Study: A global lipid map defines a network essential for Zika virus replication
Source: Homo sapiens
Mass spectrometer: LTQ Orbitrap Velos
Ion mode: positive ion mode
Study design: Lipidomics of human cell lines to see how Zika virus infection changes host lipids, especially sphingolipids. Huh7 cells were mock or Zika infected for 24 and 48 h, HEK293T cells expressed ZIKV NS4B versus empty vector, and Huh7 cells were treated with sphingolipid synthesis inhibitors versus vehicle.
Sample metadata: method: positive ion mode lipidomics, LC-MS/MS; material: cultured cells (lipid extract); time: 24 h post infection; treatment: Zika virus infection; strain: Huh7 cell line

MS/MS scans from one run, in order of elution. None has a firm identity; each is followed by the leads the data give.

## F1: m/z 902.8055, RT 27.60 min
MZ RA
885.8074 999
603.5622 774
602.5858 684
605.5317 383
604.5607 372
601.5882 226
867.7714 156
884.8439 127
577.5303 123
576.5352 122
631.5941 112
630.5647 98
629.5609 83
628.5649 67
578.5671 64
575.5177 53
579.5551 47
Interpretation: Ion formula C57H106NO6+; adduct and structure open. What was isolated is the M+2 isotope of that ion.

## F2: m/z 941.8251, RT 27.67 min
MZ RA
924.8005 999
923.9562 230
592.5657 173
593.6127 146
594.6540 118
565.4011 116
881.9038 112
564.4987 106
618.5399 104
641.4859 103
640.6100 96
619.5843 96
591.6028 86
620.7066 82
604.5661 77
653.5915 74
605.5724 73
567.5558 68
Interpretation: Best ion formula, uncertain: C59H109N2O6+. This ion alone may not settle the call. Confidence 0.79.
Peak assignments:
924.8005 = C59H106NO6+ (NH3 lost)
620.7066 = C43H90N+
619.5843 = C44H75O+
604.5661 = C39H74NO3+
594.6540 = C40H84NO+
592.5657 = C38H74NO3+
564.4987 = C35H66NO4+

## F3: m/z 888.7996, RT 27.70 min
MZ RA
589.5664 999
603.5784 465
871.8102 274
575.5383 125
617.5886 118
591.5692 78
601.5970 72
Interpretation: Ion formula C56H106NO6+; adduct and structure open. A better scan would help confirm this.

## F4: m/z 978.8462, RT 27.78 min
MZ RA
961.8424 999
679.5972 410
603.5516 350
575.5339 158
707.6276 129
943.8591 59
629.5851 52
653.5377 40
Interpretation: Ion formula C63H112NO6+; adduct and structure open. A better scan would help confirm this. Confidence 0.95.
Peak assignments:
961.8424 = C63H111NO5+•
629.5851 = C42H77O3+
603.5516 = C43H71O+

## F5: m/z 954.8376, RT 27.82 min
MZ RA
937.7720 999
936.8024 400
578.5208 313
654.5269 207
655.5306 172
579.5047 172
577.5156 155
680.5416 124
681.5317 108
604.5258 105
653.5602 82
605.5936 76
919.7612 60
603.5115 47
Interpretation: Ion formula C61H110NO6+; adduct and structure open. What was isolated is the M+2 isotope of that ion.

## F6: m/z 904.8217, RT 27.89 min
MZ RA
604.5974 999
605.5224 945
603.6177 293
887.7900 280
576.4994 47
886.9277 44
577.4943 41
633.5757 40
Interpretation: Ion formula C57H108NO6+; adduct and structure open. What was isolated is the M+2 isotope of that ion.

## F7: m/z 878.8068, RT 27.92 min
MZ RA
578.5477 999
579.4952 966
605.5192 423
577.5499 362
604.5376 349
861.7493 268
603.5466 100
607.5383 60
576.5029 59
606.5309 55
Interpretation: Ion formula C55H106NO6+; adduct and structure open. What was isolated is the M+2 isotope of that ion.

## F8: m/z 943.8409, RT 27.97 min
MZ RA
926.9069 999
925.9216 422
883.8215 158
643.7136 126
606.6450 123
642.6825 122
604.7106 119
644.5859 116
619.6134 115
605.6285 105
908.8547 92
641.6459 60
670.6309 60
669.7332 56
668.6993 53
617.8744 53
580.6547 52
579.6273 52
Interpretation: Best ion formula, uncertain: C59H111N2O6+. This ion alone may not settle the call.

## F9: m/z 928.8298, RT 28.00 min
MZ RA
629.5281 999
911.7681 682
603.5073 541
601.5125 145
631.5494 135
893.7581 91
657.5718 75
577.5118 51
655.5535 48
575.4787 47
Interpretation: Ion formula C59H110NO6+; adduct and structure open. Some main peaks are unassigned, so the spectrum may be mixed.

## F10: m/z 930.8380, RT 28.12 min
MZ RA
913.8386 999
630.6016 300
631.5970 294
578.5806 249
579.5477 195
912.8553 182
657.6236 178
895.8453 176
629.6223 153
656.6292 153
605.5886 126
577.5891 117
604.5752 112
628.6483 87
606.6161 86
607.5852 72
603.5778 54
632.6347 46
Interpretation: Ion formula C59H110NO6+; adduct and structure open. What was isolated is the M+2 isotope of that ion.

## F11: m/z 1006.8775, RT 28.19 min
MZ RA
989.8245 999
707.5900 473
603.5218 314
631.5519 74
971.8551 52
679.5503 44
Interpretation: Ion formula C65H116NO6+; adduct and structure open. Some main peaks are unassigned, so the spectrum may be mixed.

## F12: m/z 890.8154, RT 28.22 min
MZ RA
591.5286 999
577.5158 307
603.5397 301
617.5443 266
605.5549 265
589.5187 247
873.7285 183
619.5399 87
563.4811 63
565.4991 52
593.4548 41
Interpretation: Ion formula C56H108NO6+; adduct and structure open. A better scan would help confirm this.

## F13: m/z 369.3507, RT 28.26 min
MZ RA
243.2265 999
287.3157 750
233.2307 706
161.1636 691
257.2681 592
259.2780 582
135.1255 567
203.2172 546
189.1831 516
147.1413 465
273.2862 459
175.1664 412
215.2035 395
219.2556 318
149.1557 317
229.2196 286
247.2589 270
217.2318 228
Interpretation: Ion formula C27H45+; adduct and structure open. A better scan would help confirm this. Some main peaks are unassigned, so the spectrum may be mixed.

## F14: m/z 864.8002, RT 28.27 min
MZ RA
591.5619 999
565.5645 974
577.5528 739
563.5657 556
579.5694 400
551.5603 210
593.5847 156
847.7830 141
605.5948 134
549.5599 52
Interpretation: Ion formula C54H106NO6+; adduct and structure open. A better scan would help confirm this.

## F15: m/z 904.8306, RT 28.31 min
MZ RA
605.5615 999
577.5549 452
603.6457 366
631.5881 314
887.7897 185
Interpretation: Ion formula C57H110NO6+; adduct and structure open. A better scan would help confirm this.

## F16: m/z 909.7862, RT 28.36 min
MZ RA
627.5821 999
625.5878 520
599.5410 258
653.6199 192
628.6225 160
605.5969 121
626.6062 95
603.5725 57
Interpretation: Ion formula C57H106NaO6+; adduct and structure open. A better scan would help confirm this.

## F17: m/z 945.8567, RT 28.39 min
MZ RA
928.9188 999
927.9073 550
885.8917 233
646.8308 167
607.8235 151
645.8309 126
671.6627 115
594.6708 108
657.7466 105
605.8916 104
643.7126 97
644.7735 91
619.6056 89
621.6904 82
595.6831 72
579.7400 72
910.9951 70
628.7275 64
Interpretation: Best ion formula, uncertain: C59H113N2O6+. This ion alone may not settle the call. Some main peaks are unassigned, so the spectrum may be mixed.

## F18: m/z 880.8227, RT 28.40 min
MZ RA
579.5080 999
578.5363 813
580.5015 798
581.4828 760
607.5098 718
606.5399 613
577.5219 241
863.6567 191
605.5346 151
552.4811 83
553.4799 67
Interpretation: Ion formula C55H108NO6+; adduct and structure open. What was isolated is the M+2 isotope of that ion.

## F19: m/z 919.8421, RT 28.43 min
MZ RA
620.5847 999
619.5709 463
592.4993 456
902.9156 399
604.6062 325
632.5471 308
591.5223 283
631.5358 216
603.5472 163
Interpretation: Ion formula C57H111N2O6+; adduct and structure open. This ion alone may not settle the call.

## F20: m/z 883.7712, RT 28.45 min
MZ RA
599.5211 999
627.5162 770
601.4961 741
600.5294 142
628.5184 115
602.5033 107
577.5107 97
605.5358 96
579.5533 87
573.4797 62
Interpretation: Best ion formula, uncertain: C55H104NaO6+. A better scan would help confirm this.

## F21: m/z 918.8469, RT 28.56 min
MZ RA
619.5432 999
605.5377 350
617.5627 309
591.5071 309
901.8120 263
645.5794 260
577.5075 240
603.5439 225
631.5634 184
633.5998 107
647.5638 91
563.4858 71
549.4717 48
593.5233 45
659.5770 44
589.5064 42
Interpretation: Ion formula C58H112NO6+; adduct and structure open.

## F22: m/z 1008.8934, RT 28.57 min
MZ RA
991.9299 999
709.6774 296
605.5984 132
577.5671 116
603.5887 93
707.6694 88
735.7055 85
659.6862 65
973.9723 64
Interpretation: Best ion formula, uncertain: C65H118NO6+. Some main peaks are unassigned, so the spectrum may be mixed.

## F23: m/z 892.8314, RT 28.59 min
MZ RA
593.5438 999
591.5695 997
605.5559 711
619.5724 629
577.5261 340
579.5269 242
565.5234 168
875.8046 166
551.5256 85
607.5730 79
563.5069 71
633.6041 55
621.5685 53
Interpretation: Ion formula C56H110NO6+; adduct and structure open. A better scan would help confirm this.

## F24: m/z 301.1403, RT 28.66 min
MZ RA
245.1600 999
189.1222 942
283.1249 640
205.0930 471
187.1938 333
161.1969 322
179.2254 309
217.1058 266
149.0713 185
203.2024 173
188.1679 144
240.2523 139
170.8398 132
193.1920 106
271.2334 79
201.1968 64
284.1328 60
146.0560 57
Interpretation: Best ion formula, uncertain: C16H22NaO4+. A better scan would help confirm this.

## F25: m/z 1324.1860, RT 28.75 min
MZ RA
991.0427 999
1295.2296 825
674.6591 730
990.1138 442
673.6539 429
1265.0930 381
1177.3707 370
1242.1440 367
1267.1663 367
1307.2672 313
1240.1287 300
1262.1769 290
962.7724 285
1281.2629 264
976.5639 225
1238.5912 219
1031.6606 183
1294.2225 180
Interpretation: Ion formula C90H156NaO4+; adduct and structure open. This ion alone may not settle the call.
